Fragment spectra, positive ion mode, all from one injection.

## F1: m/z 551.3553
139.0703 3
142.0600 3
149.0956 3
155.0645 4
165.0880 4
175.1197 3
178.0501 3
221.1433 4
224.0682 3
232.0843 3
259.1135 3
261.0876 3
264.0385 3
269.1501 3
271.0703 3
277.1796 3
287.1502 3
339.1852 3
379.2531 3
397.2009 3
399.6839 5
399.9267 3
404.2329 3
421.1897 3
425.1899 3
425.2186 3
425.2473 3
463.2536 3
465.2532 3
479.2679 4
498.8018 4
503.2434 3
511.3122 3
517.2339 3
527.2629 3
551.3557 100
Tentative composition C29H52NaO8+. Another ion of the same compound would help confirm this. Elutes at 368 s.

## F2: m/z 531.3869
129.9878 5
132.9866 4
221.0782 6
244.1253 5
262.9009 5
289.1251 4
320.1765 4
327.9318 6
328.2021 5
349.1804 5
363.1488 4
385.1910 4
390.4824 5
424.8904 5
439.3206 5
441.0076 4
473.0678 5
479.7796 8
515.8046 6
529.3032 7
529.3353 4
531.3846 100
Tentative composition C27H56NaO8+. Another ion of the same compound would help confirm this. Elutes at 426 s.

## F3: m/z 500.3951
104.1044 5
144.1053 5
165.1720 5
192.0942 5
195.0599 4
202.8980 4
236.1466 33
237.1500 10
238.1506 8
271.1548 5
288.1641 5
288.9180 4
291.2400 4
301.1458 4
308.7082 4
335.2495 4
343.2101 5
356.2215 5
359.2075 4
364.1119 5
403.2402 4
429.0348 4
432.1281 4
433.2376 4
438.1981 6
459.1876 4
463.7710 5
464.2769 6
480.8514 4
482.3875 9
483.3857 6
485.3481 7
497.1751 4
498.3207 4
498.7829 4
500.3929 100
Tentative composition C28H54NO6+. Elutes at 374 s.

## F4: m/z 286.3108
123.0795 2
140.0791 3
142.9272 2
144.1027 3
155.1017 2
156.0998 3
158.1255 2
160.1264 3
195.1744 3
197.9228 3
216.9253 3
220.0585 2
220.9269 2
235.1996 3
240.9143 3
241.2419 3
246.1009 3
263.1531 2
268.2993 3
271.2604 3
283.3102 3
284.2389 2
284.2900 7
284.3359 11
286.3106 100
Tentative composition C18H40NO+. This scan alone may not settle the call. Elutes at 448 s.

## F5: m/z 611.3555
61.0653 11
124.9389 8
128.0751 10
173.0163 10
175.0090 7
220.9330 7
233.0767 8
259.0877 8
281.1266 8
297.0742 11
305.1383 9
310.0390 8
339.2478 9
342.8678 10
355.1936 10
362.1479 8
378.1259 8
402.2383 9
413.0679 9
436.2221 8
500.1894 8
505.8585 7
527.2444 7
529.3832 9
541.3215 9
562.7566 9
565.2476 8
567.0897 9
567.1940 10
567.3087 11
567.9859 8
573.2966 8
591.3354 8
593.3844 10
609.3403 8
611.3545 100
Tentative composition C31H56KO9+. Another ion of the same compound would help confirm this. Elutes at 378 s.

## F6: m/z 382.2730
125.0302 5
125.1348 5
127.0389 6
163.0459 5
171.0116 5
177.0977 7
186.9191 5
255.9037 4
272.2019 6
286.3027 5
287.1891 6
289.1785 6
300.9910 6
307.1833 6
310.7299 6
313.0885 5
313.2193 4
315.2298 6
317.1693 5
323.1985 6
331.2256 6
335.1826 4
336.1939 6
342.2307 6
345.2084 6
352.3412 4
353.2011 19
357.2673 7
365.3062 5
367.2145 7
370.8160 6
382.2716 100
Ion formula C23H37NNaO2+; adduct and structure open. Another ion of the same compound would help confirm this. Elutes at 410 s.

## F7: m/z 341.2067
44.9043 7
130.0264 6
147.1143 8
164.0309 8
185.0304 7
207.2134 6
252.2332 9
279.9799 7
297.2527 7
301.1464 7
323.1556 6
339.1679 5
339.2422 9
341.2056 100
Tentative composition C20H30NaO3+. Another ion of the same compound would help confirm this. Elutes at 411 s.

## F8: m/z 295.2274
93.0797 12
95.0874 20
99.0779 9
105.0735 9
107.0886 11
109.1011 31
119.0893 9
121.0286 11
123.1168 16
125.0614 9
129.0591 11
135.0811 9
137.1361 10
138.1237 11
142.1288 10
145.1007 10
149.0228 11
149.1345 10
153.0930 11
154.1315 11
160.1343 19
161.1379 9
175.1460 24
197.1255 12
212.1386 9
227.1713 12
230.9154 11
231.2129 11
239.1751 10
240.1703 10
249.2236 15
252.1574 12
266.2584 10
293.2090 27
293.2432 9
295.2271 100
Tentative composition C18H31O3+. Elutes at 368 s.

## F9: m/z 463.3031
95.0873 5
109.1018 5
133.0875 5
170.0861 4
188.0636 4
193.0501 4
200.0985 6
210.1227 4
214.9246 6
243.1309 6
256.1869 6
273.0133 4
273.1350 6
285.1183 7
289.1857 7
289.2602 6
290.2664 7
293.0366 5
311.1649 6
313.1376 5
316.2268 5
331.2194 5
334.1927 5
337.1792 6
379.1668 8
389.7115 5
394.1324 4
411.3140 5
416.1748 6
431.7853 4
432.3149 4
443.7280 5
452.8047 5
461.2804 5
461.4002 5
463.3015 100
Tentative composition C25H44NaO6+. Another ion of the same compound would help confirm this. Elutes at 395 s.

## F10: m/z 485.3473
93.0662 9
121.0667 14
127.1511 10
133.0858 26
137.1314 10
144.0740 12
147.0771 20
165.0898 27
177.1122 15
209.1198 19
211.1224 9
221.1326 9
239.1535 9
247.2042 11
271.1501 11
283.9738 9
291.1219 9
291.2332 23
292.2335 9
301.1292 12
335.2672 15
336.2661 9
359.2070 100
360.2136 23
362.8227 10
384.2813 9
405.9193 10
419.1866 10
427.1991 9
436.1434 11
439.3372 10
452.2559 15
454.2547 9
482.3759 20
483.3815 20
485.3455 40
Tentative composition C27H49O7+. Elutes at 384 s.
Chance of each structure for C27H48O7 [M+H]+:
  CCCCCCCCCc1ccc(OCCOCCOCCOCCOCCOCCO)cc1: 0.38
  CCCCCCCCCc1ccccc1OCCOCCOCCOCCOCCOCCO: 0.07
  CCCCCCCCCOCCOCCOCCOCCOCCOCCOc1ccccc1: 0.04
  CCCCCCC(C)(C)c1ccc(OCCOCCOCCOCCOCCOCCO)cc1: 0.04
  CCCCCC(C)(CC)c1ccc(OCCOCCOCCOCCOCCOCCO)cc1: 0.04
  not listed: 0.43
Peaks:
  485.3455: C27H49O7+ (precursor)
  439.3372: C26H47O5+ loss of CH2O2
  359.2070: C18H31O7+ loss of C9H18
  301.1292: C14H21O7+ loss of C13H28
  291.2332: C19H31O2+ loss of C8H18O5
  247.2042: C17H27O+
  221.1326: C17H17+
  165.0898: C10H13O2+
  137.1314: C10H17+

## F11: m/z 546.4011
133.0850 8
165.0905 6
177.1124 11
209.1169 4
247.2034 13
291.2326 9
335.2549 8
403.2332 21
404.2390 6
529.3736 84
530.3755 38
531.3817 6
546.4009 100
Tentatively CCCCCCCCCc1ccc(OCCOCCOCCOCCOCCOCCOCCO)cc1 or a related isomer (C29H52O8, [M+NH4]+). This scan alone may not settle the call. Elutes at 381 s.
Chance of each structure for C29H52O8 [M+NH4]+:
  CCCCCCC(C)(C)c1ccc(OCCOCCOCCOCCOCCOCCOCCO)cc1: 0.15
  CCCCCCCCCc1ccc(OCCOCCOCCOCCOCCOCCOCCO)cc1: 0.09
  not listed: 0.76
Peaks:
  546.4009: C29H56NO8+ (precursor)
  529.3736: C29H53O8+ loss of NH3
  403.2332: C20H35O8+ loss of C9H21N
  291.2326: C19H31O2+
  247.2034: C17H27O+
  209.1169: C12H17O3+
  165.0905: C10H13O2+

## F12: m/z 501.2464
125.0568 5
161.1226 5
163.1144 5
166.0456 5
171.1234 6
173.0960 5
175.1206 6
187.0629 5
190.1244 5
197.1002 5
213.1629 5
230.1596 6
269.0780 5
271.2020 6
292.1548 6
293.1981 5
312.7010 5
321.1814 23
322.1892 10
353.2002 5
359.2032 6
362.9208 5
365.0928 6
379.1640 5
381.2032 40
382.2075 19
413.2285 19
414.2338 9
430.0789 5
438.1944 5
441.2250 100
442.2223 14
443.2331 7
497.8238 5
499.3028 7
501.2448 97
Tentative composition C26H38NaO8+. This scan alone may not settle the call. Elutes at 424 s.
Peaks:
  501.2448: C26H38NaO8+ (precursor)
  441.2250: C24H34NaO6+ loss of C2H4O2
  321.1814: C20H26NaO2+ loss of C6H12O6
  293.1981: C14H29O6+
  271.2020: C17H28NaO+
  197.1002: C7H17O6+
  173.0960: C12H13O+
  125.0568: C5H10NaO2+

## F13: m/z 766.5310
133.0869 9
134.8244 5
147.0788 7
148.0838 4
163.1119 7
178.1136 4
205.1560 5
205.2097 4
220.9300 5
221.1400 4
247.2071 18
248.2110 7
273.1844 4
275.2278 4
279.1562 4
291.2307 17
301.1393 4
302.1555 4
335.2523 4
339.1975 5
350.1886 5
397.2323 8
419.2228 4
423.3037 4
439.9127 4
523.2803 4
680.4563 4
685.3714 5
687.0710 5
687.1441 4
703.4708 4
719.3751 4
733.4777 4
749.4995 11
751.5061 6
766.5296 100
Tentative composition C39H76NO13+. Elutes at 369 s.
Peaks:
  766.5296: C39H76NO13+ (precursor)
  749.4995: C39H73O13+ loss of NH3
  680.4563: C34H66NO12+ loss of C5H10O
  523.2803: C24H43O12+
  350.1886: C26H24N+
  302.1555: C21H20NO+
  291.2307: C19H31O2+
  279.1562: C16H23O4+
  273.1844: C18H25O2+
  247.2071: C17H27O+
  221.1400: C10H21O5+
  163.1119: C11H15O+
  147.0788: C10H11O+
  133.0869: C6H13O3+

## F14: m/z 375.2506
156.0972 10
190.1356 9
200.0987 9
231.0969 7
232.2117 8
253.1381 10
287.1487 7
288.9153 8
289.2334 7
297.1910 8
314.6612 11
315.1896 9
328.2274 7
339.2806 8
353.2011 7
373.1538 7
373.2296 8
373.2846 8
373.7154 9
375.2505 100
Tentative composition C21H36NaO4+. Another ion of the same compound would help confirm this. Elutes at 384 s.

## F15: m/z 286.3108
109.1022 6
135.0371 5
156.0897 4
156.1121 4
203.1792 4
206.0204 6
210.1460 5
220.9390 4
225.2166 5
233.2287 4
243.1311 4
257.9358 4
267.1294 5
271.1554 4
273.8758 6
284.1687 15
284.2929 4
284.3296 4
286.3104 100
Tentative composition C18H40NO+. This scan alone may not settle the call. Elutes at 386 s.

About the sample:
Source: Cyanobacteria
MS platform: maXis
Study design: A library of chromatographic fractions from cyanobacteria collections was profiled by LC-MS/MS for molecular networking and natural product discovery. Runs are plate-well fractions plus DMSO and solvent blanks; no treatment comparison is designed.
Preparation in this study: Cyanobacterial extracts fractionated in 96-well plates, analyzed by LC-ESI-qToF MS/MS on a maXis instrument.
Run details: method: LC-ESI-qToF MS/MS, maXis
Project: Cyanobacteria
Repository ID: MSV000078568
